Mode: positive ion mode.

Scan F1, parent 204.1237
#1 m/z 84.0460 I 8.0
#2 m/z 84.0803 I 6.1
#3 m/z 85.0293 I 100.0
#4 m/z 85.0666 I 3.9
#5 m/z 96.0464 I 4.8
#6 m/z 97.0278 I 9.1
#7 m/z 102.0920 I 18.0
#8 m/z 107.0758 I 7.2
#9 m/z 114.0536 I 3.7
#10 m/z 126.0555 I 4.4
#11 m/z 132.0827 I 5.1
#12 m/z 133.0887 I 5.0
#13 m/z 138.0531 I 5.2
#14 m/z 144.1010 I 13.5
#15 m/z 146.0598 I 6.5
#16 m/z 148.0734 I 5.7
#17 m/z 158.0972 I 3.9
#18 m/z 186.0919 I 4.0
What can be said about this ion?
Ion formula probably C9H18NO4+. The call may need more than this one scan. (p = 0.68). tR 21 s.
Peak assignments: 84.0803 C5H10N+ (C4H8O4 lost); 85.0293 C4H5O2+ (C5H13NO2 lost); 97.0278 C5H5O2+ (C4H13NO2 lost); 102.0920 C5H12NO+ (C4H6O3 lost); 126.0555 C6H8NO2+ (C3H10O2 lost)
Possible structures for C9H18NO4 [M+H]+ (probability): Acetylcarnitine, CC(=O)OC(CC(=O)O)C[N+](C)(C)C 30%; not listed 70%

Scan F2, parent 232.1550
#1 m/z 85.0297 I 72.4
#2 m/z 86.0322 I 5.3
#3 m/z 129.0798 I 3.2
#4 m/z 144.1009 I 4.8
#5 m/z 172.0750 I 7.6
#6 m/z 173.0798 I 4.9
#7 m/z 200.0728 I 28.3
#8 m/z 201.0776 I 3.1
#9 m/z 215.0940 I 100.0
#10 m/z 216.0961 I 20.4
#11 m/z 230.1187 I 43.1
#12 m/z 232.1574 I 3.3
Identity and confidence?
Composition C11H22NO4+; not identified further. A better scan would help confirm this. Some main peaks are unassigned, so the spectrum may be mixed. tR 42 s.

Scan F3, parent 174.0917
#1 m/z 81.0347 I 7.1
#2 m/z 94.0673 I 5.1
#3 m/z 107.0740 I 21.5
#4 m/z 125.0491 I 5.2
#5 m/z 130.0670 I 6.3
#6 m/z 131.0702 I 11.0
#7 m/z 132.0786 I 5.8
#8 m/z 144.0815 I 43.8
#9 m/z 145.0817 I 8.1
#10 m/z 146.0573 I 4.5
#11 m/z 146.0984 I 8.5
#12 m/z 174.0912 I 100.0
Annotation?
Ion formula probably C11H12NO+. The call may need more than this one scan. (p = 0.83). tR 42 s.
Peak assignments: 81.0347 C5H5O+ (C6H7N lost); 107.0740 C7H9N+•; 144.0815 C10H10N+ (CH2O lost); 174.0912 precursor

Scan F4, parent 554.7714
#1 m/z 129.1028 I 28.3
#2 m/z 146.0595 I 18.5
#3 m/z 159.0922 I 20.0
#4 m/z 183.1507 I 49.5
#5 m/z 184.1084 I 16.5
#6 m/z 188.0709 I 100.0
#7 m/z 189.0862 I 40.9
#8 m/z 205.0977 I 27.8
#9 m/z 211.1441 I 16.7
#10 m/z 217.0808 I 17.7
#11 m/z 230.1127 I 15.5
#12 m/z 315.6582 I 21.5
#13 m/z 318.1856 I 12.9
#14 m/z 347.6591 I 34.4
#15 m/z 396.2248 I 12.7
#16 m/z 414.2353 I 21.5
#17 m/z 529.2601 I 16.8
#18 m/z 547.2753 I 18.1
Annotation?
By mass alone: 159.0922 C10H11N2+, 129.1028 C6H13N2O+. Often a marker: 159.0922 (tryptophan immonium); isomers are possible. tR 225 s.

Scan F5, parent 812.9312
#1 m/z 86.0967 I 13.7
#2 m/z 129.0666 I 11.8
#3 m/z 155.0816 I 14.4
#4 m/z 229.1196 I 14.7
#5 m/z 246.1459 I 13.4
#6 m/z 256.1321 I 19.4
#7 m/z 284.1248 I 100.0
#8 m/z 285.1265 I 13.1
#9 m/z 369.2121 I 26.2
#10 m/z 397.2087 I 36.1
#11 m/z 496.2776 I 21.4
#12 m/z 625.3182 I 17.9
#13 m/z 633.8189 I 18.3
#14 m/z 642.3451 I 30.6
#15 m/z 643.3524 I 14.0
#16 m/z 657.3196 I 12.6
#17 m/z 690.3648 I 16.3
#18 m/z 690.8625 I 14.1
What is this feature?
By mass alone: 129.0666 C5H9N2O2+, 86.0967 C5H12N+. tR 243 s.

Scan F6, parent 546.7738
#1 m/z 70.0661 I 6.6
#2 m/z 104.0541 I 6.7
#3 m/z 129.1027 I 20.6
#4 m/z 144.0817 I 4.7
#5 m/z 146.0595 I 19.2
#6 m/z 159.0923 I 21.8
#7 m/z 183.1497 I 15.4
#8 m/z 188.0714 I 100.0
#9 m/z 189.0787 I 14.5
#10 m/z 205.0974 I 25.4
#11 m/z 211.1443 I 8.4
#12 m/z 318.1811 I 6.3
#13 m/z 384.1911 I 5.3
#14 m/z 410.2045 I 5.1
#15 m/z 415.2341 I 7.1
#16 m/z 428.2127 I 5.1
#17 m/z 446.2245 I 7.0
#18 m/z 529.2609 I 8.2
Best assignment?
By mass alone: 159.0923 C10H11N2+, 70.0661 C4H8N+. Often a marker: 159.0923 (tryptophan immonium); isomers are possible. tR 246 s.

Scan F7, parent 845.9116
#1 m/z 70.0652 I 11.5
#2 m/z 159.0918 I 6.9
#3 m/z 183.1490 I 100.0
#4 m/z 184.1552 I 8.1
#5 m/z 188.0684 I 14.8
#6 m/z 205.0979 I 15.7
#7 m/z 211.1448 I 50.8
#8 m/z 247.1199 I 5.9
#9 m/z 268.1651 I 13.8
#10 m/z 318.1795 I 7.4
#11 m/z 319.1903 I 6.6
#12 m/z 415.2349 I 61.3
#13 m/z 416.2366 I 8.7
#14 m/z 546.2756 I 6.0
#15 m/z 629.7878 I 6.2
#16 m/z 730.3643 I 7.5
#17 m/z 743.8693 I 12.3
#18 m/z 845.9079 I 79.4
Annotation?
By mass alone: 159.0918 C10H11N2+, 70.0652 C4H8N+. tR 254 s.

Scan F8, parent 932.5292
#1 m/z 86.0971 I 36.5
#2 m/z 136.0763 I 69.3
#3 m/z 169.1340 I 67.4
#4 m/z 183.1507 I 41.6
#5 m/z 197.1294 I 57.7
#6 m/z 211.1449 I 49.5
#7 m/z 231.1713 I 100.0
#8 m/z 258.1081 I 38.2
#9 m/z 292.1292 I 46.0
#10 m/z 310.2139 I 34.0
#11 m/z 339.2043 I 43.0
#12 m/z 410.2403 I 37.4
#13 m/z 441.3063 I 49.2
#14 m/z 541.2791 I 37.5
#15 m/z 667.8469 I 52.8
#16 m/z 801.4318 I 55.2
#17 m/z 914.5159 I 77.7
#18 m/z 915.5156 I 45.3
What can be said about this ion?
By mass alone: 136.0763 C8H10NO+, 86.0971 C5H12N+. Often a marker: 136.0763 (tyrosine immonium), 86.0971 (leucine or isoleucine immonium); isomers are possible. tR 330 s.

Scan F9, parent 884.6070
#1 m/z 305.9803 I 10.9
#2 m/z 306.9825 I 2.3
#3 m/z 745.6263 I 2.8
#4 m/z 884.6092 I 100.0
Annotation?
Composition C46H87NNaO13+; not identified further. Another ion of the same compound would help confirm this. tR 605 s.

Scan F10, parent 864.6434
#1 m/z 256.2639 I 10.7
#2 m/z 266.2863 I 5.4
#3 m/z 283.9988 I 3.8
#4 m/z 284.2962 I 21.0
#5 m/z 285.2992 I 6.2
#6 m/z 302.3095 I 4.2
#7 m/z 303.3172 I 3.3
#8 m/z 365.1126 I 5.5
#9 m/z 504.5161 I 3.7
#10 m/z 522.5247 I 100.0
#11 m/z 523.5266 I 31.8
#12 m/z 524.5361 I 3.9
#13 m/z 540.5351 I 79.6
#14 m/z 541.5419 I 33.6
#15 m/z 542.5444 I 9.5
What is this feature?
A weak lead: Hex2Cer 34:0;O2, C46H89NO13, [M+H]+. (p = 0.63). tR 617 s.
Peak assignments: 256.2639 C16H34NO+; 266.2863 C18H36N+; 284.2962 C18H38NO+; 522.5247 C34H68NO2+; 540.5351 C34H70NO3+

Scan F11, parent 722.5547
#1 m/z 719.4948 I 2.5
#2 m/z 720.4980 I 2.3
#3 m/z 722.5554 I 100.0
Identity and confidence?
Composition C40H77NNaO8+; not identified further. Another ion of the same compound would help confirm this. tR 626 s.

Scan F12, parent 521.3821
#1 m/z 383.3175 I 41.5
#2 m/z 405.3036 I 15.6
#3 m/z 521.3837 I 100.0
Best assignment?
Ion formula probably C29H54NaO6+. tR 646 s.
Peak assignments: 383.3175 C23H43O4+ (C6H11NaO2 lost); 521.3837 precursor

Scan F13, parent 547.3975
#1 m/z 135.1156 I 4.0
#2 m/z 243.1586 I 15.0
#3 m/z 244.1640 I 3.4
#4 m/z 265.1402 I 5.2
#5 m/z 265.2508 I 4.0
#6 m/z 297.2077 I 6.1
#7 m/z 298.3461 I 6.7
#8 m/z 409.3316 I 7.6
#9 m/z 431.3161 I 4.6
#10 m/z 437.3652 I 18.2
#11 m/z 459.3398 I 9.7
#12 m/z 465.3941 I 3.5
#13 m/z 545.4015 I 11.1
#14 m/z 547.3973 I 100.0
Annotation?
Ion formula probably C31H56NaO6+. tR 654 s.
Peak assignments: 243.1586 C11H24NaO4+; 265.2508 C16H34NaO+; 297.2077 C17H29O4+; 431.3161 C25H44NaO4+ (C6H12O2 lost); 437.3652 C27H49O4+ (C4H7NaO2 lost); 547.3973 precursor

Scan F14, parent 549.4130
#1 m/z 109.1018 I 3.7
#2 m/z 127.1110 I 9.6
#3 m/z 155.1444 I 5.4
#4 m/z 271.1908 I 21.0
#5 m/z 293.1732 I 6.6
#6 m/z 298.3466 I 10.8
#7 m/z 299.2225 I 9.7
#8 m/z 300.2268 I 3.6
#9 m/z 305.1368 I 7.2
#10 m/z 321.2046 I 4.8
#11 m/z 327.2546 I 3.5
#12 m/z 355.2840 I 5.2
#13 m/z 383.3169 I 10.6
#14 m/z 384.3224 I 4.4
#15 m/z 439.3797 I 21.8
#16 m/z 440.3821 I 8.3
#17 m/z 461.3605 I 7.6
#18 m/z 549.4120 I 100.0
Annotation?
Ion formula probably C31H58NaO6+. tR 677 s.
Peak assignments: 109.1018 C8H13+; 155.1444 C10H19O+; 271.1908 C15H27O4+; 293.1732 C15H26NaO4+; 299.2225 C17H31O4+; 321.2046 C17H30NaO4+; 327.2546 C19H35O4+; 383.3169 C23H43O4+ (C8H15NaO2 lost); 461.3605 C27H50NaO4+ (C4H8O2 lost); 549.4120 precursor

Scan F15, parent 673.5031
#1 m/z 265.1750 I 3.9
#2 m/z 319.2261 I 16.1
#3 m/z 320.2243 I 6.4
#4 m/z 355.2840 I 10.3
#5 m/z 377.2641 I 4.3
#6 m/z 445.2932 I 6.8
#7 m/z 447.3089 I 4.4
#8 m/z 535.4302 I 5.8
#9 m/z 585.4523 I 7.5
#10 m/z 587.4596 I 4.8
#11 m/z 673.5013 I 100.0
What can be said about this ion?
Ion formula probably C39H70NaO7+. tR 678 s.
Peak assignments: 319.2261 C18H32NaO3+; 445.2932 C25H42NaO5+; 447.3089 C25H44NaO5+; 673.5013 precursor

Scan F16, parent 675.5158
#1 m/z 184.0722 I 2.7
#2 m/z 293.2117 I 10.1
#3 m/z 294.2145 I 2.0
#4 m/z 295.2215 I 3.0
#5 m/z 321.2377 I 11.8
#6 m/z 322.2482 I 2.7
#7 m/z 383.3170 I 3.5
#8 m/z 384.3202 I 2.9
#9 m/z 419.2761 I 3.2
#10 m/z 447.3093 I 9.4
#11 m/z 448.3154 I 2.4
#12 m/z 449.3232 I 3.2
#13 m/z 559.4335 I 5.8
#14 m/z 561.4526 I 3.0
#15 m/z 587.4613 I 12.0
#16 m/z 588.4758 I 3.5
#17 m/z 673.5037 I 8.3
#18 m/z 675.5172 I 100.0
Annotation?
Composition C39H72NaO7+; not identified further. tR 695 s.

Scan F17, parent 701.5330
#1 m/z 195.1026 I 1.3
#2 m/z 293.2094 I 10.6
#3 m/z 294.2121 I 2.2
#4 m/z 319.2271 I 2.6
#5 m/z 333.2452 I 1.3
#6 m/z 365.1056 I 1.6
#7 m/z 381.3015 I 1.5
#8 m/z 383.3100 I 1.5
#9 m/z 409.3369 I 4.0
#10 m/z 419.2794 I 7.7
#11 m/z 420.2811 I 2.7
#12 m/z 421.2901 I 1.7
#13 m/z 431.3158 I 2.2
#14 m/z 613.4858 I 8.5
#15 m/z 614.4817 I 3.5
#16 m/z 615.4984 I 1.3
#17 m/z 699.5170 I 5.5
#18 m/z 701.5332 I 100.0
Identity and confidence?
Ion formula probably C41H74NaO7+. tR 700 s.
Peak assignments: 195.1026 C11H15O3+; 293.2094 C16H30NaO3+; 333.2452 C21H33O3+; 381.3015 C23H41O4+; 701.5332 precursor

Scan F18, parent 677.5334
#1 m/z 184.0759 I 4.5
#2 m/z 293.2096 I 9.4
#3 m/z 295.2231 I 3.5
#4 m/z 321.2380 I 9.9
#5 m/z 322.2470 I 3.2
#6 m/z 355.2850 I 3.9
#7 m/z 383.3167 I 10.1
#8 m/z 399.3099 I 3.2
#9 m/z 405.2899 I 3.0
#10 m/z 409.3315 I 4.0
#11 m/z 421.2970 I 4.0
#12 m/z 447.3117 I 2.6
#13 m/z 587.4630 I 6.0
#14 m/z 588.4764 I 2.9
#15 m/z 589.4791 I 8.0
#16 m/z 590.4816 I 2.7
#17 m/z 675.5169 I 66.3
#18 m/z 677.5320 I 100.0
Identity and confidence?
Ion formula probably C39H74NaO7+. tR 702 s.

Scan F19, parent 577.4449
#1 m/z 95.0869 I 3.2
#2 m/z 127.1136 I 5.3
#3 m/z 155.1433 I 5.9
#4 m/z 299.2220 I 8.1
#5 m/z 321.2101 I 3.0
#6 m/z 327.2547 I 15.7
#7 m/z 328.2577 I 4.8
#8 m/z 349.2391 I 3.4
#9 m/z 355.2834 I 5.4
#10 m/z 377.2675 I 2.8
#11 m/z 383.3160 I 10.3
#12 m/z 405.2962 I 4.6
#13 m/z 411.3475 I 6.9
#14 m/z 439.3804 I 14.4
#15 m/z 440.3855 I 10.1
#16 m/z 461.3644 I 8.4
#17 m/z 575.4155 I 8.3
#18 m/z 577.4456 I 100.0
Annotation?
Ion formula probably C33H62NaO6+. tR 703 s.
Peak assignments: 95.0869 C7H11+; 155.1433 C10H19O+; 327.2547 C19H35O4+; 355.2834 C19H40NaO4+; 377.2675 C21H38NaO4+; 439.3804 C27H51O4+ (C6H11NaO2 lost); 461.3644 C27H50NaO4+ (C6H12O2 lost); 577.4456 precursor

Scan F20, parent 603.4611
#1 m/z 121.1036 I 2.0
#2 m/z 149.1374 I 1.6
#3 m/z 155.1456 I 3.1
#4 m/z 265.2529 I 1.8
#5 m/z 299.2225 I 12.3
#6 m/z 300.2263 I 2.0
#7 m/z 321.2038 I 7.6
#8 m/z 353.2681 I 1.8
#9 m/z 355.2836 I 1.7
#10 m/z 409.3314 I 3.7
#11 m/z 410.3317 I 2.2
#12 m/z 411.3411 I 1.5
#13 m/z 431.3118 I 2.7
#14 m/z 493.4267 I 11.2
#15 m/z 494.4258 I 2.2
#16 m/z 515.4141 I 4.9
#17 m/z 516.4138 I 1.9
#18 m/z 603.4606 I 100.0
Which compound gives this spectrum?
Ion formula probably C35H64NaO6+. tR 711 s.
Peak assignments: 265.2529 C18H33O+; 299.2225 C17H31O4+; 321.2038 C17H30NaO4+; 353.2681 C19H38NaO4+; 355.2836 C19H40NaO4+; 515.4141 C33H55O4+ (C2H9NaO2 lost); 603.4606 precursor

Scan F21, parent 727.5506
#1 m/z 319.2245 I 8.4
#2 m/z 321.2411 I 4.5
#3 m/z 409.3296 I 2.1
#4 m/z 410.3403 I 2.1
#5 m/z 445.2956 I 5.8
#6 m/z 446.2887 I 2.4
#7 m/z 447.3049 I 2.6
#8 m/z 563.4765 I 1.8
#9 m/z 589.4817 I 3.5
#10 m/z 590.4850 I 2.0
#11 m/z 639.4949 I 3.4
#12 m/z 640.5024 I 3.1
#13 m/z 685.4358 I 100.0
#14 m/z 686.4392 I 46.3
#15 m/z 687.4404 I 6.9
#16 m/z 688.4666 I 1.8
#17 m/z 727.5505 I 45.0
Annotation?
Ion formula probably C43H76NaO7+. Some main peaks are unassigned, so the spectrum may be mixed. tR 713 s.

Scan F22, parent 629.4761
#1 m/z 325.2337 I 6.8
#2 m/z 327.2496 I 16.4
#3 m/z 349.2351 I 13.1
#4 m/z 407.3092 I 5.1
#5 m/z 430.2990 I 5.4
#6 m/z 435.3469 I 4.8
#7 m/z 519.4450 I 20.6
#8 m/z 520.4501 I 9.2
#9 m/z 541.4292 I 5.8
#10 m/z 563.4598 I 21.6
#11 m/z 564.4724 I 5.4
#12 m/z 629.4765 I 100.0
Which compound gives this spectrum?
Composition C37H66NaO6+; not identified further. tR 713 s.

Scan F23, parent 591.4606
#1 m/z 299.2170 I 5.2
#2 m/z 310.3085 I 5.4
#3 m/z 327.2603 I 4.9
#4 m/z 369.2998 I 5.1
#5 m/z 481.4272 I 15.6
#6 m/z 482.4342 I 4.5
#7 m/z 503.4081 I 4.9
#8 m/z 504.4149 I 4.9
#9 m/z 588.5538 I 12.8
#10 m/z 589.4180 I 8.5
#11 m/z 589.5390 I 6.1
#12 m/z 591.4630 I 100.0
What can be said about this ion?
Ion formula probably C34H64NaO6+. tR 727 s.

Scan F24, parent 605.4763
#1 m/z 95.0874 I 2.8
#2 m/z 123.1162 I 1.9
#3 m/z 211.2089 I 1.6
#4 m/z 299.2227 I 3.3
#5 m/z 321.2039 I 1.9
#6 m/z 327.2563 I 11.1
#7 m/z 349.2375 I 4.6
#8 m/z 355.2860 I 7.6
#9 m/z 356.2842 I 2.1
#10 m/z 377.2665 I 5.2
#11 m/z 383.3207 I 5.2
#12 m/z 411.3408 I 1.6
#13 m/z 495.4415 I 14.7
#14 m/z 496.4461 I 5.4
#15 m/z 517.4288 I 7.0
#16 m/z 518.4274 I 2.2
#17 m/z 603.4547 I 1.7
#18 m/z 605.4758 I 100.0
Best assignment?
Ion formula probably C35H66NaO6+. tR 748 s.
Peak assignments: 299.2227 C17H31O4+; 321.2039 C17H30NaO4+; 349.2375 C19H34NaO4+; 355.2860 C21H39O4+; 377.2665 C21H38NaO4+; 517.4288 C33H57O4+ (C2H9NaO2 lost); 605.4758 precursor

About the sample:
Source given for the study: food fermentation metagenome
Instrument: maXis
Preparation in this study: Standard ethanol extraction; C18 reversed-phase UHPLC; Bruker maXis Impact QTOF, positive mode data-dependent MS/MS.
Study design: Beverage samples (teas, coffees, juices, sodas, milks, beers, wines, fermented drinks) were profiled by untargeted LC-MS/MS after ethanol extraction. The study catalogues food metabolomes for a food ontology; there is no treatment design.
This injection: material: mocha frappaccino, starbucks; beverage type: complex; extract: ethanol; method: C18 UHPLC, positive mode, maXis Impact
Data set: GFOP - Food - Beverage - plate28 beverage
